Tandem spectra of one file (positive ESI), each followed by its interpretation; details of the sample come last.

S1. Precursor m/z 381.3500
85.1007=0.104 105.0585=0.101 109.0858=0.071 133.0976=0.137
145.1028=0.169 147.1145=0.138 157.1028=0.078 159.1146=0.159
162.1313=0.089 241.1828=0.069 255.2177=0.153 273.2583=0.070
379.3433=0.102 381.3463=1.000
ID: Low-mass fragments fit 85.1007 C6H13+. Tentative formulas, best first: C23H45N2O2+, score 0.10. Elutes at 8.2 min.

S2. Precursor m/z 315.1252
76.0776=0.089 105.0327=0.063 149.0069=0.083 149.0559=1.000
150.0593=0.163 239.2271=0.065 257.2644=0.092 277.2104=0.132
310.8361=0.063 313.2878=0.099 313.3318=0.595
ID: The ion is C18H19O5+. A better scan would help confirm this. Much of the strong signal is not assigned to this ion. Elutes at 7.9 min.

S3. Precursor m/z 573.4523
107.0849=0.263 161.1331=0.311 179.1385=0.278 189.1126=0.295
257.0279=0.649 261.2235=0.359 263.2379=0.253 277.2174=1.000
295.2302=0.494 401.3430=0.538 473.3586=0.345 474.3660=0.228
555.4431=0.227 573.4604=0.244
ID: Ion formula probably C36H61O5+. Confidence 0.79. Elutes at 8.1 min.
Annotated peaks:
  107.0849: C8H11+
  161.1331: C12H17+
  189.1126: C9H17O4+
  261.2235: C18H29O+
  263.2379: C18H31O+
  277.2174: C18H29O2+
  295.2302: C18H31O3+
  401.3430: C27H45O2+
  473.3586: C30H49O4+
  555.4431: C36H59O4+ loss of H2O

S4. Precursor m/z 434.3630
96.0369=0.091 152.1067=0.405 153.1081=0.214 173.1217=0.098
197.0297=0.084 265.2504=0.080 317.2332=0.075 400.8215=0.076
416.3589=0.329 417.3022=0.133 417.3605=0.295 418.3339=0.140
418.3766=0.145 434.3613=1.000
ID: Ion formula probably C27H48NO3+. Elutes at 7.8 min.

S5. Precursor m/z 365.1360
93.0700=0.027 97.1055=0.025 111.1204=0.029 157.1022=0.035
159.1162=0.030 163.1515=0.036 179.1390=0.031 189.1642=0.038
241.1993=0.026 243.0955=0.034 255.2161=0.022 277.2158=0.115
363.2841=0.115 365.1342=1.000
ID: No annotation. Elutes at 8.0 min.

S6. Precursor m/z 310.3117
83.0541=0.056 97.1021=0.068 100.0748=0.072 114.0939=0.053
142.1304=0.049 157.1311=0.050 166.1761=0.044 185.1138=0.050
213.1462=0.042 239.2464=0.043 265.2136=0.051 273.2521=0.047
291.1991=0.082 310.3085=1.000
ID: Ion formula probably C20H40NO+. A better scan would help confirm this. Elutes at 7.7 min.

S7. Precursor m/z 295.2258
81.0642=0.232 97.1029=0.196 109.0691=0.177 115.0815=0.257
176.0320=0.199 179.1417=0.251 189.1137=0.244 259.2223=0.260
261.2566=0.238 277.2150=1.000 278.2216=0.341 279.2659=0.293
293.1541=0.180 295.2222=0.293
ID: Ion formula probably C18H31O3+. Much of the strong signal is not assigned to this ion. Elutes at 8.0 min.

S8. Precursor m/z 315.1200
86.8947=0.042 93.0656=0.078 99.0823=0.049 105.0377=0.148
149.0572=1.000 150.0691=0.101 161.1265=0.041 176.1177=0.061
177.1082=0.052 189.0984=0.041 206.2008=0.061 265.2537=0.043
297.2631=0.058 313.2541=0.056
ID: The ion is C18H19O5+. A better scan would help confirm this. Much of the strong signal is not assigned to this ion. Elutes at 7.7 min.

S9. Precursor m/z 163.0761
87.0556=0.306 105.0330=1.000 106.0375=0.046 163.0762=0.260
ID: Ion C10H11O2+, likely [M+H]+ of C10H10O2; structure open. A better scan would help confirm this. Confidence 0.73. Elutes at 7.9 min.
Ranked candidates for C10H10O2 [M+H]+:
  Benzoylacetone, CC(=O)CC(=O)c1ccccc1: 0.31
  Allyl benzoate, C=CCOC(=O)c1ccccc1: 0.08
  something else: 0.61
Annotated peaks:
  105.0330: C7H5O+ loss of C3H6O
  163.0762: C10H11O2+ (precursor)

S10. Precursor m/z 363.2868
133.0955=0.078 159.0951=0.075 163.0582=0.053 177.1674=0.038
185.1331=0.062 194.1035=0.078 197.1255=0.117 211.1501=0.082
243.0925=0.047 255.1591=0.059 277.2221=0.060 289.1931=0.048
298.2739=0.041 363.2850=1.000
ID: Ion formula probably C21H40NaO3+. Another ion of the same compound would help confirm this. Elutes at 8.0 min.

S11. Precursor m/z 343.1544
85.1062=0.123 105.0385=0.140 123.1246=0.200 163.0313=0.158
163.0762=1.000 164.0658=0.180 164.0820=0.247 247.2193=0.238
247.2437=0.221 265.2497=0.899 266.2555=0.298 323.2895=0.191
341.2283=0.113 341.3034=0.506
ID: The ion is C20H23O5+. A better scan would help confirm this. Much of the strong signal is not assigned to this ion. Elutes at 8.0 min.

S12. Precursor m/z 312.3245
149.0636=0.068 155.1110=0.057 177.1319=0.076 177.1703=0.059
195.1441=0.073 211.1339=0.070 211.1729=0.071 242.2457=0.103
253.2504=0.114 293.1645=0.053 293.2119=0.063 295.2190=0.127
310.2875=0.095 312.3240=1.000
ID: The ion is C20H42NO+. A better scan would help confirm this. Elutes at 7.9 min.

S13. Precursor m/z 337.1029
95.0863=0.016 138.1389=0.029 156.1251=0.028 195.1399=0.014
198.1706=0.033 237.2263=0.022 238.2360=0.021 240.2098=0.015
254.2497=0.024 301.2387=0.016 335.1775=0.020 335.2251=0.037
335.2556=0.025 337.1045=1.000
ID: Ion formula probably C18H18NaO5+. Another ion of the same compound would help confirm this. Elutes at 8.2 min.

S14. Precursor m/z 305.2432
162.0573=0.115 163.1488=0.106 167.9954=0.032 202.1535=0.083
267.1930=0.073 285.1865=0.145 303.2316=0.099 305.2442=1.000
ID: The ion is C18H34NaO2+. Another ion of the same compound would help confirm this. Elutes at 7.8 min.

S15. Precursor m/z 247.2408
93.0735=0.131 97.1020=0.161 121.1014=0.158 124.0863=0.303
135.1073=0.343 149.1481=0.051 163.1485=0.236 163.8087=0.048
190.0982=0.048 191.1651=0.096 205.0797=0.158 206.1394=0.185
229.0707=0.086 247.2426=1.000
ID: Ion formula probably C18H31+. A better scan would help confirm this. Elutes at 7.8 min.

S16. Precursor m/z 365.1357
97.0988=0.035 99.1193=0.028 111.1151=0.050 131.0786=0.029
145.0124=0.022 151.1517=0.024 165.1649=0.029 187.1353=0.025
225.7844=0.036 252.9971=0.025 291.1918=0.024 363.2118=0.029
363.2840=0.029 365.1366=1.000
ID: The ion is C20H22NaO5+. Another ion of the same compound would help confirm this. Elutes at 8.1 min.

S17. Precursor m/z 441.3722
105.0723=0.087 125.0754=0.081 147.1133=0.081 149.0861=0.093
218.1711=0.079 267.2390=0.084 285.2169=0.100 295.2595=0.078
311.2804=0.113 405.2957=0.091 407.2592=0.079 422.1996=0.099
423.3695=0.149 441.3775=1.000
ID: Ion formula probably C30H49O2+. Elutes at 8.1 min.

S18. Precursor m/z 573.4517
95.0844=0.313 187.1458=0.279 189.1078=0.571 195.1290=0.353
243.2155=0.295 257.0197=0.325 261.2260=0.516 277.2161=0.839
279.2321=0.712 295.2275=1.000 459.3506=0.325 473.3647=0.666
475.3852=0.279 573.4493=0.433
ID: Ion formula probably C36H61O5+. A better scan would help confirm this. Much of the strong signal is not assigned to this ion. Elutes at 8.1 min.

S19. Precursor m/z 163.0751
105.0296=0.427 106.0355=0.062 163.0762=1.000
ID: Ion formula probably C10H11O2+. A better scan would help confirm this. Elutes at 7.8 min.

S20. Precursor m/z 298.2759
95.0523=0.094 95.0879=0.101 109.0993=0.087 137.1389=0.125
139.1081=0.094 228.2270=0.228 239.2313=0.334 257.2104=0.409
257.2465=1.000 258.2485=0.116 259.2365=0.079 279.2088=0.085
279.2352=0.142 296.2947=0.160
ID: The ion is C18H36NO2+. A better scan would help confirm this. Elutes at 7.7 min.

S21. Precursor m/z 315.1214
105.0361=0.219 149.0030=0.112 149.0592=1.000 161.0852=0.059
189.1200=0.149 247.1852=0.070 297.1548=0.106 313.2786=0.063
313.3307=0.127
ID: Likely Diethylene glycol dibenzoate, O=C(OCCOCCOC(=O)c1ccccc1)c1ccccc1 (C18H18O5, [M+H]+). Confidence 0.75. Elutes at 8.1 min.
Ranked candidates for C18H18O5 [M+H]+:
  Diethylene glycol dibenzoate, O=C(OCCOCCOC(=O)c1ccccc1)c1ccccc1: 0.75
  something else: 0.25
Annotated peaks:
  149.0592: C9H9O2+

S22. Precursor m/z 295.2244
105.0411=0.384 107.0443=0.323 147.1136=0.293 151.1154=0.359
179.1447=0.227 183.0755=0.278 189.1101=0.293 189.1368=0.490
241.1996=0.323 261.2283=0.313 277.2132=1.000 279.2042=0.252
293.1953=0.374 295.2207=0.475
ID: Ion formula probably C18H31O3+. A better scan would help confirm this. Much of the strong signal is not assigned to this ion. Elutes at 8.2 min.

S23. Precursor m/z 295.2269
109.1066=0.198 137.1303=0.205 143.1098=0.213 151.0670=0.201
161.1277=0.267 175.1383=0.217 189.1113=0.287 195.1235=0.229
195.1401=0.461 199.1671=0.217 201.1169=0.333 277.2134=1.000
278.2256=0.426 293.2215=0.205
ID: Tentative formulas, best first: C18H31O3+, score 0.47. Elutes at 7.9 min.

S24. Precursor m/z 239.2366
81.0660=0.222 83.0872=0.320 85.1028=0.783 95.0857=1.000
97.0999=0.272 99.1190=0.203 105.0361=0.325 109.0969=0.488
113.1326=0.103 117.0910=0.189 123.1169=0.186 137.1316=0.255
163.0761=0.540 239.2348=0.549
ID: Ion C16H31O+, likely [M+H-H2O]+ of C16H32O2; structure open. Class: Fatty Acyls. A better scan would help confirm this. Confidence 0.73. Elutes at 7.6 min.
Ranked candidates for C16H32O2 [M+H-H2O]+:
  Palmitic acid, CCCCCCCCCCCCCCCC(=O)O: 0.26
  2,3-dimethyltetradecanoic acid, CCCCCCCCCCCC(C)C(C)C(=O)O: 0.06
  3,5-dimethyl-tetradecanoic acid, CCCCCCCCCC(C)CC(C)CC(=O)O: 0.03
  something else: 0.65
Annotated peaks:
  83.0872: C6H11+
  85.1028: C6H13+
  95.0857: C7H11+
  97.0999: C7H13+
  113.1326: C8H17+
  123.1169: C9H15+
  137.1316: C10H17+
  239.2348: C16H31O+ (precursor)

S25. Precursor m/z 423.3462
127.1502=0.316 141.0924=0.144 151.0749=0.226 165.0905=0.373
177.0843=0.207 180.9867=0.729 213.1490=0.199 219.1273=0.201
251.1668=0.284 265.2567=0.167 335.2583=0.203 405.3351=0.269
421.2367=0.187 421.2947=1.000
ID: Losses from the precursor: H2O to 405.3351. Elutes at 7.7 min.

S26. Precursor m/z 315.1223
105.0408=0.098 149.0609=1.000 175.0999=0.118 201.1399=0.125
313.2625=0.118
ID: Likely Diethylene glycol dibenzoate, O=C(OCCOCCOC(=O)c1ccccc1)c1ccccc1 (C18H18O5, [M+H]+). A better scan would help confirm this. Confidence 0.77. Elutes at 8.1 min.
Ranked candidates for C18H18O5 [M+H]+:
  Diethylene glycol dibenzoate, O=C(OCCOCCOC(=O)c1ccccc1)c1ccccc1: 0.77
  something else: 0.23
Annotated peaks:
  149.0609: C9H9O2+

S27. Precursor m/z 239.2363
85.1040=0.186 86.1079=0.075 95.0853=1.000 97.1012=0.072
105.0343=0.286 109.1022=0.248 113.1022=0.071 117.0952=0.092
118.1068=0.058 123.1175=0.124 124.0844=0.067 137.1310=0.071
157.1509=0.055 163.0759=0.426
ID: The ion is C16H31O+. A better scan would help confirm this. Confidence 0.97. Elutes at 7.6 min.
Annotated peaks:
  95.0853: C7H11+
  97.1012: C7H13+
  109.1022: C8H13+
  123.1175: C9H15+
  137.1310: C10H17+

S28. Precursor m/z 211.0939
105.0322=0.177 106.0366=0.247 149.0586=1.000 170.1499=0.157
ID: [M+H]+ of C11H14O4; best candidate, uncertain: 2-(2-Hydroxyethoxy)ethyl benzoate, O=C(OCCOCCO)c1ccccc1. A better scan would help confirm this. Confidence 0.56. Elutes at 7.5 min.
Ranked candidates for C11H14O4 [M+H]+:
  2-(2-Hydroxyethoxy)ethyl benzoate, O=C(OCCOCCO)c1ccccc1: 0.56
  something else: 0.44
Annotated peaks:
  105.0322: C7H5O+
  149.0586: C9H9O2+ loss of C2H6O2

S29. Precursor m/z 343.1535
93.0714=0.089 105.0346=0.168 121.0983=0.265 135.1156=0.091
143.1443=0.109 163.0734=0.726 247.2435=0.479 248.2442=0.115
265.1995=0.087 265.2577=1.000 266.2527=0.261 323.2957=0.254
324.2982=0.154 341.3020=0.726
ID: Ion formula probably C20H23O5+. A better scan would help confirm this. Much of the strong signal is not assigned to this ion. Elutes at 8.0 min.

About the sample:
Source: Homo sapiens
MS platform: maXis
Preparation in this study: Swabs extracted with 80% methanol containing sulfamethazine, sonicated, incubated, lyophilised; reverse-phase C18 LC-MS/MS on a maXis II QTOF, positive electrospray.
Run details: material: skin swab; treatment: decomposition of donor body outdoors; method: reverse phase C18, positive ESI, maXis II; clinical group: deceased; extract: 80% methanol
Data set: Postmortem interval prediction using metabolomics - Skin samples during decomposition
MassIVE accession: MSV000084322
